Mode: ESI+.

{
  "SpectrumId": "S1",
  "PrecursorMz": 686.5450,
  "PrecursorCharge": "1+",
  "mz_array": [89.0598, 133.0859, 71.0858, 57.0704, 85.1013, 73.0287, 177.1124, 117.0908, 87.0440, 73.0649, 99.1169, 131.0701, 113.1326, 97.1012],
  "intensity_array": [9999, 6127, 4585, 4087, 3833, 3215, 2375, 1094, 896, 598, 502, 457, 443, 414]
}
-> Fragments with one fitting formula: 133.0859 C6H13O3+, 117.0908 C6H13O2+, 99.1169 C7H15+, 89.0598 C4H9O2+, 87.0440 C4H7O2+, 85.1013 C6H13+, 73.0649 C4H9O+, 73.0287 C3H5O2+, 71.0858 C5H11+, 57.0704 C4H9+. Possible markers: 133.0859 (polyethylene glycol unit), 89.0598 (polyethylene glycol unit). RT 6.2 min.

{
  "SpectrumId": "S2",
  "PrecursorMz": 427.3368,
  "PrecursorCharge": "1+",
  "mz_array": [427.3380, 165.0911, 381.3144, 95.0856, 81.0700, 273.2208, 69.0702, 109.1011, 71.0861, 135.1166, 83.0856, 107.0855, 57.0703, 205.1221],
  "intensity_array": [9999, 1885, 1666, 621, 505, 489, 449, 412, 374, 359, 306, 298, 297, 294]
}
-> Fragments with one fitting formula: 165.0911 C10H13O2+, 135.1166 C10H15+, 109.1011 C8H13+, 107.0855 C8H11+, 95.0856 C7H11+, 83.0856 C6H11+, 81.0700 C6H9+, 69.0702 C5H9+, 57.0703 C4H9+. RT 6.3 min.

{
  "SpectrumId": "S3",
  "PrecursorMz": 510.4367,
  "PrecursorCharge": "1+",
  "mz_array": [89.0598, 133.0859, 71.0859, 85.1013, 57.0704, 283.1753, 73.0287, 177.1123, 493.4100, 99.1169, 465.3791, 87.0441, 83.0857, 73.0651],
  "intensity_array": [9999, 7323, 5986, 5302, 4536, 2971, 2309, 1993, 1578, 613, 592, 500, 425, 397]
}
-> Tentatively CCCCCCCCCCCCCCCOCCOCCOCCOCCOCCOCCO or a related isomer (C27H56O7, [M+NH4]+). Class: Organooxygen compounds. Confidence 0.52. RT 6.2 min.
Fragment ions: m/z 493.4100 C27H57O7+ (NH3 lost) | m/z 465.3791 C25H53O7+ (C2H7N lost) | m/z 283.1753 C12H27O7+ | m/z 99.1169 C7H15+ | m/z 87.0441 C4H7O2+ | m/z 85.1013 C6H13+ | m/z 83.0857 C6H11+ | m/z 73.0287 C3H5O2+ | m/z 71.0859 C5H11+ | m/z 57.0704 C4H9+
Structure candidates for C27H56O7 [M+NH4]+, most likely first: CCCCCCCCCCCCCCCOCCOCCOCCOCCOCCOCCO (0.36) | CCCCCCCCCCCCOCCOCCOCCOCCOCCOCCOC(C)C (0.05) | none of these (0.59)

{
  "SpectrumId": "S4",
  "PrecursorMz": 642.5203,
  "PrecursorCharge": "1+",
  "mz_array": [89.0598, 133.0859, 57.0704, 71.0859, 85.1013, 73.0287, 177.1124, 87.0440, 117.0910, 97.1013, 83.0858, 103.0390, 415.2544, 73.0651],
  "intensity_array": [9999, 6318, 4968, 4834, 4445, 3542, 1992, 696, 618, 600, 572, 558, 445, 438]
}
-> Fragments with one fitting formula: 133.0859 C6H13O3+, 117.0910 C6H13O2+, 103.0390 C4H7O3+, 97.1013 C7H13+, 89.0598 C4H9O2+, 87.0440 C4H7O2+, 85.1013 C6H13+, 83.0858 C6H11+, 73.0287 C3H5O2+, 71.0859 C5H11+, 57.0704 C4H9+. Possible markers: 133.0859 (polyethylene glycol unit), 89.0598 (polyethylene glycol unit). RT 6.2 min.

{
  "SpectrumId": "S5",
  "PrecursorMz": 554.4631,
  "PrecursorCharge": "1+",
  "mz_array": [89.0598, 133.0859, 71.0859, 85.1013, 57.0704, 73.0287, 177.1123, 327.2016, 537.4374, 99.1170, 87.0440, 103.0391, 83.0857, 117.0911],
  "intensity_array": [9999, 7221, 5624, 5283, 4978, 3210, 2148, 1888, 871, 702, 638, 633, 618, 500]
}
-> Tentatively CCCCCCCCCCCCCCCOCCOCCOCCOCCOCCOCCOCCO or a related isomer (C29H60O8, [M+NH4]+). Confidence 0.64. RT 6.2 min.
Fragment ions: m/z 537.4374 C29H61O8+ (NH3 lost) | m/z 327.2016 C14H31O8+ | m/z 117.0911 C6H13O2+ | m/z 103.0391 C4H7O3+ | m/z 99.1170 C7H15+ | m/z 87.0440 C4H7O2+ | m/z 85.1013 C6H13+ | m/z 83.0857 C6H11+ | m/z 73.0287 C3H5O2+ | m/z 71.0859 C5H11+ | m/z 57.0704 C4H9+
Structure candidates for C29H60O8 [M+NH4]+, most likely first: CCCCCCCCCCCCCCCOCCOCCOCCOCCOCCOCCOCCO (0.64) | none of these (0.36)

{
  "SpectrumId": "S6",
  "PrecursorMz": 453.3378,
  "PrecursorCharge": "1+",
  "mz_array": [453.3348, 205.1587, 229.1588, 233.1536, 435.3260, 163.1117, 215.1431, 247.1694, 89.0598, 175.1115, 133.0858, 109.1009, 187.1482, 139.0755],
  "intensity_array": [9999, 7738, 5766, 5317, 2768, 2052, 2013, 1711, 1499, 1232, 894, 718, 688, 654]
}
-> Tentative composition C30H45O3+. A better scan would help confirm this. Confidence 0.86. RT 6.2 min.
Fragment ions: m/z 453.3348 C30H45O3+ (precursor) | m/z 435.3260 C30H43O2+ (H2O lost) | m/z 247.1694 C16H23O2+ | m/z 233.1536 C15H21O2+ | m/z 229.1588 C16H21O+ | m/z 215.1431 C15H19O+ | m/z 205.1587 C14H21O+ | m/z 187.1482 C14H19+ | m/z 175.1115 C12H15O+ | m/z 163.1117 C11H15O+ | m/z 139.0755 C8H11O2+ | m/z 109.1009 C8H13+

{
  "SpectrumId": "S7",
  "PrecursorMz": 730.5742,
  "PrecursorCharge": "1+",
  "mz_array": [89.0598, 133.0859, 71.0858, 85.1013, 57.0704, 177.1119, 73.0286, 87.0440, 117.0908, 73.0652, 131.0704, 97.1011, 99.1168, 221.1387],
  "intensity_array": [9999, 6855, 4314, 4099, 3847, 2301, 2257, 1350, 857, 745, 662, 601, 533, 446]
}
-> Fragments with one fitting formula: 133.0859 C6H13O3+, 131.0704 C6H11O3+, 117.0908 C6H13O2+, 99.1168 C7H15+, 97.1011 C7H13+, 89.0598 C4H9O2+, 87.0440 C4H7O2+, 85.1013 C6H13+, 73.0652 C4H9O+, 73.0286 C3H5O2+, 71.0858 C5H11+, 57.0704 C4H9+. Possible markers: 133.0859 (polyethylene glycol unit), 89.0598 (polyethylene glycol unit). RT 6.2 min.

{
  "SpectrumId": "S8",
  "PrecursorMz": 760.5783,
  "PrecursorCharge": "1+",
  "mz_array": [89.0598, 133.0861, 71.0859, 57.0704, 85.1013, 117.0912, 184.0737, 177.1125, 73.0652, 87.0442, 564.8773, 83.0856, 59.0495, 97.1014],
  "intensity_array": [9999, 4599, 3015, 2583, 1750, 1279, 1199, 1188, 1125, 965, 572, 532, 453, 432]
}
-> Tentatively CCCCCCCCCCCCCCOCCOCCOCCOCCOCCOCCOCCOCCOCCOCCOCCOCCO or a related isomer (C38H78O13, [M+NH4]+). Confidence 0.52. RT 6.4 min.
Fragment ions: m/z 184.0737 C9H12O4+• | m/z 177.1125 C8H17O4+ | m/z 133.0861 C6H13O3+ | m/z 117.0912 C6H13O2+ | m/z 97.1014 C7H13+ | m/z 89.0598 C4H9O2+ | m/z 87.0442 C4H7O2+ | m/z 85.1013 C6H13+ | m/z 83.0856 C6H11+ | m/z 73.0652 C4H9O+ | m/z 71.0859 C5H11+ | m/z 59.0495 C3H7O+ | m/z 57.0704 C4H9+
Structure candidates for C38H78O13 [M+NH4]+, most likely first: CCCCCCCCCCCCCCOCCOCCOCCOCCOCCOCCOCCOCCOCCOCCOCCOCCO (0.52) | none of these (0.48)

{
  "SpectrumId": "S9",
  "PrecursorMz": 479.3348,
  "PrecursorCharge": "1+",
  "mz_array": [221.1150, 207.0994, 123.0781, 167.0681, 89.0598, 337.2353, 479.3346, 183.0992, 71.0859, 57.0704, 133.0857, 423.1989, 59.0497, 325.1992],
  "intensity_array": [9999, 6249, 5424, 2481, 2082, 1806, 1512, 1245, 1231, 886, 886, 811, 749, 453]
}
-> Ion C26H48NaO6+, likely [M+Na]+ of C26H48O6; structure open. A better scan would help confirm this. Confidence 0.77. RT 6.3 min.
Fragment ions: m/z 479.3346 C26H48NaO6+ (precursor) | m/z 337.2353 C18H34NaO4+ (C8H14O2 lost) | m/z 325.1992 C16H30NaO5+ (C10H18O lost) | m/z 221.1150 C11H18NaO3+ | m/z 207.0994 C10H16NaO3+ | m/z 183.0992 C8H16NaO3+ | m/z 167.0681 C7H12NaO3+ | m/z 123.0781 C6H12NaO+ | m/z 71.0859 C5H11+ | m/z 59.0497 C3H7O+ | m/z 57.0704 C4H9+

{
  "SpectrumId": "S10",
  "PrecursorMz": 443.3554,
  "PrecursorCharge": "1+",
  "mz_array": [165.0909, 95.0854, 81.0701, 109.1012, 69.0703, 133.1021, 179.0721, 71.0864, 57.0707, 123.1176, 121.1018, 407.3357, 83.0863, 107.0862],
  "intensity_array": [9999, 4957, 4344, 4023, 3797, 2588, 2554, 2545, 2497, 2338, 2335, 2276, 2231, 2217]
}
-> Neutral losses: 2 H2O to 407.3357. Ranked ion formulas (unconfirmed): C26H51O3S+, score 0.59. The first would be C26H50O3S as [M+H]+. If C26H51O3S+: main product ions: 165.0909 C10H13O2+, 133.1021 C10H13+, 123.1176 C9H15+, 121.1018 C9H13+, 109.1012 C8H13+, 107.0862 C8H11+, 95.0854 C7H11+, 83.0863 C6H11+, 81.0701 C6H9+, 71.0864 C5H11+, 69.0703 C5H9+, 57.0707 C4H9+. RT 6.3 min.

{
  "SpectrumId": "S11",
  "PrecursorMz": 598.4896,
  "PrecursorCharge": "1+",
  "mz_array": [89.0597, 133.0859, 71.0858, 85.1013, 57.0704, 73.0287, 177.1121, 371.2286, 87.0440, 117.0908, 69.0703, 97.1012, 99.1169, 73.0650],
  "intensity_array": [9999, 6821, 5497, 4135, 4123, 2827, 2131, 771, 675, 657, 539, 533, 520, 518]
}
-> Tentatively CCCCCCCCCCCCCCCOCCOCCOCCOCCOCCOCCOCCOCCO or a related isomer (C31H64O9, [M+NH4]+). Class: Organooxygen compounds. Confidence 0.64. RT 6.2 min.
Fragment ions: m/z 371.2286 C16H35O9+ | m/z 117.0908 C6H13O2+ | m/z 99.1169 C7H15+ | m/z 97.1012 C7H13+ | m/z 87.0440 C4H7O2+ | m/z 85.1013 C6H13+ | m/z 73.0650 C4H9O+ | m/z 73.0287 C3H5O2+ | m/z 71.0858 C5H11+ | m/z 69.0703 C5H9+ | m/z 57.0704 C4H9+
Structure candidates for C31H64O9 [M+NH4]+, most likely first: CCCCCCCCCCCCCCCOCCOCCOCCOCCOCCOCCOCCOCCO (0.64) | none of these (0.36)

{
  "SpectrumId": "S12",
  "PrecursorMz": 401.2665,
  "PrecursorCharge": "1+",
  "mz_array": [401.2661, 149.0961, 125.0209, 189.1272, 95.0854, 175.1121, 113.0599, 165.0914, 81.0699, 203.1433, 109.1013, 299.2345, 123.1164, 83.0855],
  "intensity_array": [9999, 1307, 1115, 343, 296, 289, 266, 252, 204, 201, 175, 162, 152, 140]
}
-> Tentative composition C23H38NaO4+. Confidence 0.55. RT 6.3 min.
Fragment ions: m/z 401.2661 C23H38NaO4+ (precursor) | m/z 299.2345 C19H32NaO+ (C4H6O3 lost) | m/z 203.1433 C14H19O+ (C9H19NaO3 lost) | m/z 189.1272 C13H17O+ | m/z 175.1121 C12H15O+ | m/z 165.0914 C10H13O2+ | m/z 149.0961 C10H13O+ | m/z 125.0209 C4H6NaO3+ | m/z 123.1164 C9H15+ | m/z 113.0599 C6H9O2+ | m/z 109.1013 C8H13+ | m/z 95.0854 C7H11+ | m/z 83.0855 C6H11+ | m/z 81.0699 C6H9+

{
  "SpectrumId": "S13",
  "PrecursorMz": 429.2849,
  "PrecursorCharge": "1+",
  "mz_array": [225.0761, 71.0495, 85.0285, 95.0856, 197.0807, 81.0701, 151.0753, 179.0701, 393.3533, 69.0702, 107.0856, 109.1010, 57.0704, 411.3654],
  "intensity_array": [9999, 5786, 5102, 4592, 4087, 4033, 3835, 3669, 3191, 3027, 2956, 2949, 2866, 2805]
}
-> Ion C23H41O7+, likely [M+H]+ of C23H40O7; structure open. A better scan would help confirm this. Confidence 0.72. RT 6.2 min.
Fragment ions: m/z 225.0761 C11H13O5+ | m/z 197.0807 C10H13O4+ | m/z 179.0701 C10H11O3+ | m/z 151.0753 C9H11O2+ | m/z 109.1010 C8H13+ | m/z 107.0856 C8H11+ | m/z 95.0856 C7H11+ | m/z 85.0285 C4H5O2+ | m/z 81.0701 C6H9+ | m/z 71.0495 C4H7O+ | m/z 69.0702 C5H9+ | m/z 57.0704 C4H9+

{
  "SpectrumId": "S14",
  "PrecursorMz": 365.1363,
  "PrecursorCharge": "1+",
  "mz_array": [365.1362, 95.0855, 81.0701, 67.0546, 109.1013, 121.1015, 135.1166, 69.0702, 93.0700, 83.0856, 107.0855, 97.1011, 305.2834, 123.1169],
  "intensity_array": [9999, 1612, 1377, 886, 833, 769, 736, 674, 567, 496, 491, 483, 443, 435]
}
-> Ion C20H22NaO5+, likely [M+Na]+ of C20H22O5; structure open. Confidence 0.77. RT 6.4 min.
Fragment ions: m/z 365.1362 C20H22NaO5+ (precursor) | m/z 135.1166 C10H15+ | m/z 123.1169 C9H15+ | m/z 121.1015 C9H13+ | m/z 109.1013 C8H13+ | m/z 107.0855 C8H11+ | m/z 97.1011 C7H13+ | m/z 95.0855 C7H11+ | m/z 93.0700 C7H9+ | m/z 83.0856 C6H11+ | m/z 81.0701 C6H9+ | m/z 69.0702 C5H9+ | m/z 67.0546 C5H7+

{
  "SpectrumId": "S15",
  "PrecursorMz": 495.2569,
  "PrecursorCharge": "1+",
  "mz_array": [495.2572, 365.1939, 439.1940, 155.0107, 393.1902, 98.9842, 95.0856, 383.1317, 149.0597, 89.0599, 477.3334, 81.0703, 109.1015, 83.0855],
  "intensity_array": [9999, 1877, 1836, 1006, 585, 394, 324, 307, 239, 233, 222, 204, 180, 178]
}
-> Ion C24H40NaO9+, likely [M+Na]+ of C24H40O9; structure open. Another ion of the same compound would help confirm this. Confidence 0.77. RT 6.3 min.
Fragment ions: m/z 495.2572 C24H40NaO9+ (precursor) | m/z 439.1940 C20H32NaO9+ (C4H8 lost) | m/z 393.1902 C21H29O7+ (C3H11NaO2 lost) | m/z 383.1317 C16H24NaO9+ (C8H16 lost) | m/z 365.1939 C18H30NaO6+ (C6H10O3 lost) | m/z 149.0597 C9H9O2+ | m/z 109.1015 C8H13+ | m/z 95.0856 C7H11+ | m/z 89.0599 C4H9O2+ | m/z 83.0855 C6H11+ | m/z 81.0703 C6H9+

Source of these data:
Organism: Homo sapiens
Mass spectrometer: Q Exactive
Treatment: bacteriophage therapy with antibiotics
Material: feces swab
Method: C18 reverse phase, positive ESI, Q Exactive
Extract: ethanol-water (9:1)
Time: day 21
Clinical group: Staphylococcus aureus device infection
Dataset: Bacteriophage
